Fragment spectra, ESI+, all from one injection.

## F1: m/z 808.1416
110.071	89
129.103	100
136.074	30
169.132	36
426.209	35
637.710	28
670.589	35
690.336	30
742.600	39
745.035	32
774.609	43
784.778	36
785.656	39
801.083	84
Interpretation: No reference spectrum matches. No formula scored well. By mass alone: 110.071 C5H8N3+. Often a marker: 110.071 (histidine immonium); isomers are possible. The spectrum may be mixed. Observed at 869 s. CE 15.

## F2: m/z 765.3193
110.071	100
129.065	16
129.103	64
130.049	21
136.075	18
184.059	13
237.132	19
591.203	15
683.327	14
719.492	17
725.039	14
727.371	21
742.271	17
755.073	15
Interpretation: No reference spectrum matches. No formula scored well. By mass alone: 130.049 C5H8NO3+, 129.103 C6H13N2O+. The spectrum may be mixed. Observed at 832 s. CE 15.

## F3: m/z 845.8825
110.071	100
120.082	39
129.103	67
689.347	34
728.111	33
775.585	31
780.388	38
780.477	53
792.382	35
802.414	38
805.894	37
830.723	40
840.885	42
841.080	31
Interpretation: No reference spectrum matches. No formula scored well. By mass alone: 129.103 C6H13N2O+, 110.071 C5H8N3+. Often a marker: 110.071 (histidine immonium); isomers are possible. The spectrum may be mixed. Observed at 817 s. CE 15.

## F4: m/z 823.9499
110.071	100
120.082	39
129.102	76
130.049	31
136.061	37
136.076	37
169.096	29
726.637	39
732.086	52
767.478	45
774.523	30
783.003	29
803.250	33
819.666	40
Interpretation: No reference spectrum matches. No formula scored well. By mass alone: 136.076 C8H10NO+, 130.049 C5H8NO3+, 110.071 C5H8N3+. Often a marker: 136.076 (tyrosine immonium), 110.071 (histidine immonium); isomers are possible. The spectrum may be mixed. Observed at 822 s. CE 15.

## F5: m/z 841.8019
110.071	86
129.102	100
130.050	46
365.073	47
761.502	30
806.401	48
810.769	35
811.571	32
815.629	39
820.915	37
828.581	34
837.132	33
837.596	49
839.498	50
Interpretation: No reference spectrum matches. No formula scored well. By mass alone: 130.050 C5H8NO3+, 110.071 C5H8N3+. Often a marker: 110.071 (histidine immonium); isomers are possible. The spectrum may be mixed. Observed at 830 s. CE 15.

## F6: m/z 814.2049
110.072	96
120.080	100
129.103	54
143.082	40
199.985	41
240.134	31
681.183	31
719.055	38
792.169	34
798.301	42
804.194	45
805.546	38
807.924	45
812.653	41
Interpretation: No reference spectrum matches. No formula scored well. By mass alone: 129.103 C6H13N2O+, 120.080 C8H10N+. Often a marker: 120.080 (phenylalanine immonium); isomers are possible. The spectrum may be mixed. Observed at 860 s. CE 15.

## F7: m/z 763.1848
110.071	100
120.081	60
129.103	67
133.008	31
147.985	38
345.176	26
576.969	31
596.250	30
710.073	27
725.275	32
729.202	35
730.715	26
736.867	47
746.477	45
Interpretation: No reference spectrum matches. No formula scored well. Precursor loses H2S to 729.202. By mass alone: 129.103 C6H13N2O+, 120.081 C8H10N+. Often a marker: 120.081 (phenylalanine immonium); isomers are possible. The spectrum may be mixed. Observed at 867 s. CE 15.

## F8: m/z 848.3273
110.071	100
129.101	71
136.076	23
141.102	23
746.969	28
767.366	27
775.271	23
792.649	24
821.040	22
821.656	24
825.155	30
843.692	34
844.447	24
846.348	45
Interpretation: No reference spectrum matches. No formula scored well. By mass alone: 136.076 C8H10NO+. Often a marker: 136.076 (tyrosine immonium); isomers are possible. The spectrum may be mixed. Observed at 825 s. CE 15.

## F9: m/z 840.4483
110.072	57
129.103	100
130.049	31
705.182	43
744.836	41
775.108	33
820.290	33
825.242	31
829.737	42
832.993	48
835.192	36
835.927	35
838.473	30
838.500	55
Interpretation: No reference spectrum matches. No formula scored well. By mass alone: 129.103 C6H13N2O+. The spectrum may be mixed. Observed at 852 s. CE 15.

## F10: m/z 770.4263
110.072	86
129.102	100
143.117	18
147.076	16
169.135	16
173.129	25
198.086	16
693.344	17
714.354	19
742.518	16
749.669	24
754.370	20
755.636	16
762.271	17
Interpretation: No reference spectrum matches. No formula scored well. By mass alone: 147.076 C5H11N2O3+. The spectrum may be mixed. Observed at 843 s. CE 15.

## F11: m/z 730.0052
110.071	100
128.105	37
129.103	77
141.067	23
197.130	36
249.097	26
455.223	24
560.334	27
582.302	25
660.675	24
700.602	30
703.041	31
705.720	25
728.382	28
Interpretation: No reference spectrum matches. No formula scored well. By mass alone: 129.103 C6H13N2O+, 110.071 C5H8N3+. Often a marker: 110.071 (histidine immonium); isomers are possible. The spectrum may be mixed. Observed at 840 s. CE 15.

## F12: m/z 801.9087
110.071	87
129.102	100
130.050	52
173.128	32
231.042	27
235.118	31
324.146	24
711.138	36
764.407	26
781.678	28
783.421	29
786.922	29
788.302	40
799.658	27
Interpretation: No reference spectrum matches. No formula scored well. By mass alone: 130.050 C5H8NO3+, 129.102 C6H13N2O+, 110.071 C5H8N3+. Often a marker: 110.071 (histidine immonium); isomers are possible. The spectrum may be mixed. Observed at 831 s. CE 15.

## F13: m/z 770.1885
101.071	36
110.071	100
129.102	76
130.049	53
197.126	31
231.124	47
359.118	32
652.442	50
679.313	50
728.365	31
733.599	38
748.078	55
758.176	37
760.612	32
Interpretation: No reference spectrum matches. No formula scored well. By mass alone: 130.049 C5H8NO3+, 110.071 C5H8N3+, 101.071 C4H9N2O+. Often a marker: 110.071 (histidine immonium); isomers are possible. The spectrum may be mixed. Observed at 849 s. CE 15.

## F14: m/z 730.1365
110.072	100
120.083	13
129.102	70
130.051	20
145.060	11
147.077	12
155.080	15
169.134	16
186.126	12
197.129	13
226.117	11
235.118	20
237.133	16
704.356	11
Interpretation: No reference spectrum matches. No formula scored well. By mass alone: 169.134 C9H17N2O+, 147.077 C5H11N2O3+, 145.060 C5H9N2O3+. The spectrum may be mixed. Observed at 836 s. CE 15.

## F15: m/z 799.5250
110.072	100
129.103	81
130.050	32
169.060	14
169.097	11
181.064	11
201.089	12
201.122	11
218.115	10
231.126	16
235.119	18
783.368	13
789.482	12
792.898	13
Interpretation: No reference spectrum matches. No formula scored well. By mass alone: 169.060 C7H9N2O3+, 130.050 C5H8NO3+, 129.103 C6H13N2O+. The spectrum may be mixed. Observed at 835 s. CE 15.

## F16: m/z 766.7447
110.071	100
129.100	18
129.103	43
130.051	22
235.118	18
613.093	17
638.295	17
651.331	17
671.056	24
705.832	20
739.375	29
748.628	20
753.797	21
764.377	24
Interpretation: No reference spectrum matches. No formula scored well. By mass alone: 130.051 C5H8NO3+. The spectrum may be mixed. Observed at 820 s. CE 15.

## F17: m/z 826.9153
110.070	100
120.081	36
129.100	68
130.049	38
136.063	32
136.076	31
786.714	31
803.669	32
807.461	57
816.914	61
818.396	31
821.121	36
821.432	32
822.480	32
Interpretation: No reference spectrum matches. No formula scored well. By mass alone: 130.049 C5H8NO3+, 120.081 C8H10N+, 110.070 C5H8N3+. Often a marker: 120.081 (phenylalanine immonium), 110.070 (histidine immonium); isomers are possible. The spectrum may be mixed. Observed at 827 s. CE 15.

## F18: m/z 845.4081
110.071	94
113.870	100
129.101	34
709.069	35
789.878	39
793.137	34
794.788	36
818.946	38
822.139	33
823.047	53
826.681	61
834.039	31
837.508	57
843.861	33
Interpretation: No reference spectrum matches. No formula scored well. By mass alone: 110.071 C5H8N3+. Often a marker: 110.071 (histidine immonium); isomers are possible. The spectrum may be mixed. Observed at 814 s. CE 15.

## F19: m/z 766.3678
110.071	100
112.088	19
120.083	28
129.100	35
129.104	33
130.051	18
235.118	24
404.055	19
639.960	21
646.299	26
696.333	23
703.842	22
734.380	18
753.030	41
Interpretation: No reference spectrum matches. No formula scored well. By mass alone: 130.051 C5H8NO3+. The spectrum may be mixed. Observed at 823 s. CE 15.

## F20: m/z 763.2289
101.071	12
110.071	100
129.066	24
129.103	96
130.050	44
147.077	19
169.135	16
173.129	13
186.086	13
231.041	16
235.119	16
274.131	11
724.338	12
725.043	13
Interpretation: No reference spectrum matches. No formula scored well. By mass alone: 130.050 C5H8NO3+, 129.103 C6H13N2O+, 101.071 C4H9N2O+. The spectrum may be mixed. Observed at 835 s. CE 15.

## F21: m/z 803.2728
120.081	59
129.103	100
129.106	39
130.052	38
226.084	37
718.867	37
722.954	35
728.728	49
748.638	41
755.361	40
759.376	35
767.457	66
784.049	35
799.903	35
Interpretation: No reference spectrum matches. No formula scored well. By mass alone: 129.103 C6H13N2O+, 120.081 C8H10N+. Often a marker: 120.081 (phenylalanine immonium); isomers are possible. The spectrum may be mixed. Observed at 845 s. CE 15.

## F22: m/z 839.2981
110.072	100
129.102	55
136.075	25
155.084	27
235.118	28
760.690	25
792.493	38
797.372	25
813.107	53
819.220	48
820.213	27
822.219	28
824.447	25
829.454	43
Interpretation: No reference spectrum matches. No formula scored well. By mass alone: 129.102 C6H13N2O+. The spectrum may be mixed. Observed at 864 s. CE 15.

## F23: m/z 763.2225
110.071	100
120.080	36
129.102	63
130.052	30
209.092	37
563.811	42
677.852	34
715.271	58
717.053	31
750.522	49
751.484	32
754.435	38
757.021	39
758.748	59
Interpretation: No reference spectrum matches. No formula scored well. By mass alone: 120.080 C8H10N+, 110.071 C5H8N3+. Often a marker: 120.080 (phenylalanine immonium), 110.071 (histidine immonium); isomers are possible. The spectrum may be mixed. Observed at 877 s. CE 15.

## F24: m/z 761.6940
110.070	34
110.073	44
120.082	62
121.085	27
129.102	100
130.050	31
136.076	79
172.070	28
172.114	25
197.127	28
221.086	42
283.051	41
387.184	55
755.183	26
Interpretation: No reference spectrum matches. No formula scored well. By mass alone: 136.076 C8H10NO+, 130.050 C5H8NO3+. Often a marker: 136.076 (tyrosine immonium); isomers are possible. The spectrum may be mixed. Observed at 856 s. CE 15.

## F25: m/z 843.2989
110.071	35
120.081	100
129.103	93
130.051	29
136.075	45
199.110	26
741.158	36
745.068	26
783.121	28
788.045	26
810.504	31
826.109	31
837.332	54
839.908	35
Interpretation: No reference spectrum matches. No formula scored well. By mass alone: 120.081 C8H10N+, 110.071 C5H8N3+. Often a marker: 120.081 (phenylalanine immonium), 110.071 (histidine immonium); isomers are possible. The spectrum may be mixed. Observed at 844 s. CE 15.

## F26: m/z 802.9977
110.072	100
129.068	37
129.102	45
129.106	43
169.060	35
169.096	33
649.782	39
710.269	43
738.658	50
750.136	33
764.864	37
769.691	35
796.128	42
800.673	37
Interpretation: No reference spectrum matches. No formula scored well. The spectrum may be mixed. Observed at 850 s. CE 15.

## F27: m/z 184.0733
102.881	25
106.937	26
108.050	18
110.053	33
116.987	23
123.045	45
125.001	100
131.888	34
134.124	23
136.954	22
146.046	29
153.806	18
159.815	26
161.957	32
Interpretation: The ion is C5H15NO4P+. This scan alone may not settle the call. Some main peaks are unassigned, so the spectrum may be mixed. Observed at 812 s. CE 15.

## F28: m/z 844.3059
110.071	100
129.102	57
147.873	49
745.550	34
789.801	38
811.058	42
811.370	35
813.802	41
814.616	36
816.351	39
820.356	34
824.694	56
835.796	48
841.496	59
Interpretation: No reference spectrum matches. No formula scored well. By mass alone: 129.102 C6H13N2O+. The spectrum may be mixed. Observed at 825 s. CE 15.

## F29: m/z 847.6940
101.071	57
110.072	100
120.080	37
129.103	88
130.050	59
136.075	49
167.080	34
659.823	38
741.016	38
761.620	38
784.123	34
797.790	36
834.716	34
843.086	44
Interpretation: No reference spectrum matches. No formula scored well. By mass alone: 130.050 C5H8NO3+, 129.103 C6H13N2O+, 101.071 C4H9N2O+. The spectrum may be mixed. Observed at 847 s. CE 15.

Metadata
Acquired on: Waters SYNAPT G2-S
